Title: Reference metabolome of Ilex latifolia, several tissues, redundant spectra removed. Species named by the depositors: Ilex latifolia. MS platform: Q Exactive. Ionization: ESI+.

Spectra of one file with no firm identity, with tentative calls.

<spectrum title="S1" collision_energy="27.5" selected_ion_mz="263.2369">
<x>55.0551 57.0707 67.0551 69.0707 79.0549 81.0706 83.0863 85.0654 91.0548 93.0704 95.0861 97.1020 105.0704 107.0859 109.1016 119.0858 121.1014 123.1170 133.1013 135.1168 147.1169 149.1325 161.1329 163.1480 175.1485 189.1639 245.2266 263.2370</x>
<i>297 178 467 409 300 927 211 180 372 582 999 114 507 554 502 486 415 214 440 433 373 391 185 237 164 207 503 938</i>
<label>"C4H7+" "C4H9+" "C5H7+" "C5H9+" "C6H7+" "C6H9+" "C6H11+" "C5H9O+" "C7H7+" "C7H9+" "C7H11+" "C7H13+" "C8H9+" "C8H11+" "C8H13+" "C9H11+" "C9H13+" "C9H15+" "C10H13+" "C10H15+" "C11H15+" "C11H17+" "C12H17+" "C12H19+" "C13H19+" "C14H21+" "C18H29+" "precursor"</label>
</spectrum>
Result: Composition C18H31O+; not identified further. Class: Fatty Acyls.

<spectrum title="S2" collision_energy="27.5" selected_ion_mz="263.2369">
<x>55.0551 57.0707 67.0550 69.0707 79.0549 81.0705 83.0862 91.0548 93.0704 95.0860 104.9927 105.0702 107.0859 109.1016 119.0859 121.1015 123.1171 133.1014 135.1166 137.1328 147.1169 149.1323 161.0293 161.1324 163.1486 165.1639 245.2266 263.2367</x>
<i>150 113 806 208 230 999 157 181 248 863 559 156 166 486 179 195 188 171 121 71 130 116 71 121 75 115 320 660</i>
<label>"C4H7+" "C4H9+" "C5H7+" "C5H9+" "C6H7+" "C6H9+" "C6H11+" "C7H7+" "C7H9+" "C7H11+" "" "C8H9+" "C8H11+" "C8H13+" "C9H11+" "C9H13+" "C9H15+" "C10H13+" "C10H15+" "C10H17+" "C11H15+" "C11H17+" "" "C12H17+" "C12H19+" "C12H21+" "C18H29+" "precursor"</label>
</spectrum>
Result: Composition C18H31O+; not identified further. Class: Fatty Acyls.

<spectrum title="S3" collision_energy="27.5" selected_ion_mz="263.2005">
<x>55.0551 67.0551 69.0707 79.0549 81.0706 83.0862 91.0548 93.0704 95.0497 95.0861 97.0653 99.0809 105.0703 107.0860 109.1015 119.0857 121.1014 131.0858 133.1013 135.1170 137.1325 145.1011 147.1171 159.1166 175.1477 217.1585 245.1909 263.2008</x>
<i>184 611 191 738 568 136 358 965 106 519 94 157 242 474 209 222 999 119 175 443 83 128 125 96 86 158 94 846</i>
<label>"C4H7+" "C5H7+" "C5H9+" "C6H7+" "C6H9+" "C6H11+" "C7H7+" "C7H9+" "C6H7O+" "C7H11+" "C6H9O+" "C6H11O+" "C8H9+" "C8H11+" "C8H13+" "C9H11+" "C9H13+" "C10H11+" "C10H13+" "C10H15+" "C10H17+" "C11H13+" "C11H15+" "C12H15+" "C13H19+" "C15H21O+" "C17H25O+" "precursor"</label>
</spectrum>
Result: Tentatively the lipid FA 17:3;O (C17H28O3, [M+H-H2O]+).

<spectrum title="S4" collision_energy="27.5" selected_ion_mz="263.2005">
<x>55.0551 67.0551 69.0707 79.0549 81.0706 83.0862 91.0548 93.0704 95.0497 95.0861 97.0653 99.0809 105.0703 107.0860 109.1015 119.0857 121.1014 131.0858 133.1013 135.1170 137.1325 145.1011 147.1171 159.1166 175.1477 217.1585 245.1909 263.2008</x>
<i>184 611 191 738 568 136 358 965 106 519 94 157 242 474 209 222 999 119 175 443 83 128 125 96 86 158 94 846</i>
<label>"C4H7+" "C5H7+" "C5H9+" "C6H7+" "C6H9+" "C6H11+" "C7H7+" "C7H9+" "C6H7O+" "C7H11+" "C6H9O+" "C6H11O+" "C8H9+" "C8H11+" "C8H13+" "C9H11+" "C9H13+" "C10H11+" "C10H13+" "C10H15+" "C10H17+" "C11H13+" "C11H15+" "C12H15+" "C13H19+" "C15H21O+" "C17H25O+" "precursor"</label>
</spectrum>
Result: Tentatively the lipid FA 17:3;O (C17H28O3, [M+H-H2O]+).

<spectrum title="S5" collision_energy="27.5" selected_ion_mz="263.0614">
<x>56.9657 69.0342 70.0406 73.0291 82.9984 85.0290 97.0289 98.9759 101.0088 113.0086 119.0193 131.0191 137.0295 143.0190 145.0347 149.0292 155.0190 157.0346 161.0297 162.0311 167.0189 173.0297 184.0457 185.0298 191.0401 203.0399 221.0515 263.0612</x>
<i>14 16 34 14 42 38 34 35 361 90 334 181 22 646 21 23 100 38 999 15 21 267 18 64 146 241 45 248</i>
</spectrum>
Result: Precursor loses C2H4O2 to 203.0399, C5H8O4 to 131.0191, C6H10O5 to 101.0088.

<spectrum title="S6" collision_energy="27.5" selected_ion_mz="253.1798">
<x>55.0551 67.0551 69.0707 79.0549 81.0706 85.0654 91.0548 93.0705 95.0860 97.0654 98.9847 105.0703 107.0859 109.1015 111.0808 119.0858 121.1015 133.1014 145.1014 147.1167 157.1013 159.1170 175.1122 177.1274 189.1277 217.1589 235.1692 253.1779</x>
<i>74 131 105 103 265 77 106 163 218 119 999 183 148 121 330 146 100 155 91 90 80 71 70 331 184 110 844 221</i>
<label>"C4H7+" "C5H7+" "C5H9+" "C6H7+" "C6H9+" "C5H9O+" "C7H7+" "C7H9+" "C7H11+" "C6H9O+" "" "C8H9+" "C8H11+" "C8H13+" "C7H11O+" "C9H11+" "C9H13+" "C10H13+" "" "C11H15+" "C12H13+" "C12H15+" "C12H15O+" "C12H17O+" "C13H17O+" "C15H21O+" "C15H23O2+" "precursor"</label>
</spectrum>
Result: Composition C15H25O3+; not identified further.

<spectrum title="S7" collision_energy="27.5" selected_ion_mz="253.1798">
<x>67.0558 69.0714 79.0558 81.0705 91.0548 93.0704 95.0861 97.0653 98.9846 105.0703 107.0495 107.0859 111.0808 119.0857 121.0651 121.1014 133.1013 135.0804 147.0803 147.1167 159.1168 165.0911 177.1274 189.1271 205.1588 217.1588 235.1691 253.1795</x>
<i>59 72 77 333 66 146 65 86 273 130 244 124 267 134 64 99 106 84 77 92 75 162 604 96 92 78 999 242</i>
<label>"" "" "" "C6H9+" "C7H7+" "C7H9+" "C7H11+" "C6H9O+" "" "C8H9+" "C7H7O+" "C8H11+" "C7H11O+" "C9H11+" "C8H9O+" "C9H13+" "C10H13+" "C9H11O+" "" "C11H15+" "C12H15+" "C10H13O2+" "C12H17O+" "C13H17O+" "C14H21O+" "C15H21O+" "C15H23O2+" "precursor"</label>
</spectrum>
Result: Ion C15H25O3+, likely [M+H]+ of C15H24O3; structure open.

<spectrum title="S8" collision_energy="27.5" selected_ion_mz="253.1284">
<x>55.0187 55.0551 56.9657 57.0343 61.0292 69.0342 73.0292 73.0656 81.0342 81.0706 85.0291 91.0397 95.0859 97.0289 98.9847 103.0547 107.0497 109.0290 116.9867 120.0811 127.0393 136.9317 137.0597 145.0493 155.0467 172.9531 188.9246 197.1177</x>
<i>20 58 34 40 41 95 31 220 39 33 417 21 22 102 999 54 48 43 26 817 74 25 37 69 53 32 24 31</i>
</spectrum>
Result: Precursor loses C6H12O6 to 73.0656. Fragments with one fitting formula: 120.0811 C8H10N+. Often a marker: 120.0811 (phenylalanine immonium); isomers are possible.

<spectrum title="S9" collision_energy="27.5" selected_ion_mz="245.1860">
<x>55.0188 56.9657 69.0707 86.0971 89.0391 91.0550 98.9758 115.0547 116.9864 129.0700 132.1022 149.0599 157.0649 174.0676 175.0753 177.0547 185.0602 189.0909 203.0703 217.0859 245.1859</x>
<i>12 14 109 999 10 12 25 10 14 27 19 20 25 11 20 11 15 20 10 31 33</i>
<label>"" "" "C5H9+" "C5H12N+" "" "" "" "" "" "" "" "" "" "" "" "" "" "" "" "" "precursor"</label>
</spectrum>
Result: Tentatively H-Leu-Ile-OH, CCC(C)C(NC(=O)C(N)CC(C)C)C(=O)O or a related isomer (C12H24N2O3, [M+H]+).
Candidates for C12H24N2O3 [M+H]+, with the chance of each: Isoleucylisoleucine, CCC(C)C(N)C(=O)NC(C(=O)O)C(C)CC 0.06; Leucylleucine, CC(C)CC(N)C(=O)NC(CC(C)C)C(=O)O 0.05; H-Leu-Ile-OH, CCC(C)C(NC(=O)C(N)CC(C)C)C(=O)O 0.05; H-Ile-Leu-OH, CCC(C)C(N)C(=O)NC(CC(C)C)C(=O)O 0.04; none of these 0.80

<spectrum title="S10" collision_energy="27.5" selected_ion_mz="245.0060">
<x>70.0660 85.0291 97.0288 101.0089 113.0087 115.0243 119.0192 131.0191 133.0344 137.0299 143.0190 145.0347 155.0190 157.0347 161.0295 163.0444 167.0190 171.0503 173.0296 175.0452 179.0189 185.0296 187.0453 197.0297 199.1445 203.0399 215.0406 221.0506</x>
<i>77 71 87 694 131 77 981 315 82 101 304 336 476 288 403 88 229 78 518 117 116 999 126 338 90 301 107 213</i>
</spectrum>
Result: Unassigned.

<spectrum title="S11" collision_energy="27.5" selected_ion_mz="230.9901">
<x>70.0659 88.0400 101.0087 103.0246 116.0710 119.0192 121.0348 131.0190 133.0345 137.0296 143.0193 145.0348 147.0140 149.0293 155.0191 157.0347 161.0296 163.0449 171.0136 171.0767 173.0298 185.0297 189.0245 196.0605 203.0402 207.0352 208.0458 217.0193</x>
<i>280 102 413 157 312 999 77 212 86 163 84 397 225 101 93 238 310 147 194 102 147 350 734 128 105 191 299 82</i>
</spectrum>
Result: No confident match or formula.

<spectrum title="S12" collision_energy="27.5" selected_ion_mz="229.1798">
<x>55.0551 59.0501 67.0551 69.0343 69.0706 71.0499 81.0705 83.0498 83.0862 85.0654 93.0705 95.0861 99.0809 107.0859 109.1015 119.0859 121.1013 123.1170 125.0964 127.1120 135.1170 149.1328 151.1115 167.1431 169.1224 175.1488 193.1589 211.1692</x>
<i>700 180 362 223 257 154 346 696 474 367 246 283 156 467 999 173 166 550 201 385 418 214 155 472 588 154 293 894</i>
<label>"C4H7+" "C3H7O+" "C5H7+" "C4H5O+" "C5H9+" "C4H7O+" "C6H9+" "C5H7O+" "C6H11+" "C5H9O+" "C7H9+" "C7H11+" "C6H11O+" "C8H11+" "C8H13+" "C9H11+" "C9H13+" "C9H15+" "C8H13O+" "C8H15O+" "C10H15+" "C11H17+" "C10H15O+" "C11H19O+" "C10H17O2+" "C13H19+" "C13H21O+" "C13H23O2+"</label>
</spectrum>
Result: Ion C13H25O3+, likely [M+H]+ of C13H24O3; structure open.

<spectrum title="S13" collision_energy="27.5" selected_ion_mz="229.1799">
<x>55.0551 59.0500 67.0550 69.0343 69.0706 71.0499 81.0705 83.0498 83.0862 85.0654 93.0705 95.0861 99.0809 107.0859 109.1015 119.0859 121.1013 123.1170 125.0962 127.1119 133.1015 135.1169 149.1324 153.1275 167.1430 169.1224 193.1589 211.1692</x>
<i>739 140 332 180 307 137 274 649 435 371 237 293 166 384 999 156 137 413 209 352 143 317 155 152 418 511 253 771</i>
<label>"C4H7+" "C3H7O+" "C5H7+" "C4H5O+" "C5H9+" "C4H7O+" "C6H9+" "C5H7O+" "C6H11+" "C5H9O+" "C7H9+" "C7H11+" "C6H11O+" "C8H11+" "C8H13+" "C9H11+" "C9H13+" "C9H15+" "C8H13O+" "C8H15O+" "C10H13+" "C10H15+" "C11H17+" "C10H17O+" "C11H19O+" "C10H17O2+" "C13H21O+" "C13H23O2+"</label>
</spectrum>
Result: Ion C13H25O3+, likely [M+H]+ of C13H24O3; structure open.

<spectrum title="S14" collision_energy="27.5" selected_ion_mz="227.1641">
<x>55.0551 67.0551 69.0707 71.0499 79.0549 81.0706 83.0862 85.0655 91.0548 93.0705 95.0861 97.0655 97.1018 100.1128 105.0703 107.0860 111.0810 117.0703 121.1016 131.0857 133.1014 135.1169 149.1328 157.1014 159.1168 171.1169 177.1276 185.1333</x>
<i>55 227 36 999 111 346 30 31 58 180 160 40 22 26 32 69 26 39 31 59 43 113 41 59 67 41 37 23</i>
<label>"C4H7+" "C5H7+" "" "C4H7O+" "C6H7+" "C6H9+" "" "" "C7H7+" "C7H9+" "C7H11+" "C6H9O+" "" "" "" "C8H11+" "" "" "" "C10H11+" "C10H13+" "C10H15+" "C11H17+" "C12H13+" "C12H15+" "" "" ""</label>
</spectrum>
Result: Tentatively the lipid FA 12:2;O methyl ester (C13H22O3, [M+H]+).

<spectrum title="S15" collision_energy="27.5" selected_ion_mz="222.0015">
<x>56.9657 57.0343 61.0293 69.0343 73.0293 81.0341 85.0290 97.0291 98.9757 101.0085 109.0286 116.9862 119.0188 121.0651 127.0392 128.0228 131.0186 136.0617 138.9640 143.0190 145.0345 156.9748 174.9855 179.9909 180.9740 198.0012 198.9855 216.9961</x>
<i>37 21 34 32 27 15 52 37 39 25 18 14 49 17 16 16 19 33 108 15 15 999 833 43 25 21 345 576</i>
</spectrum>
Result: Likely inorganic or metal-containing ion.
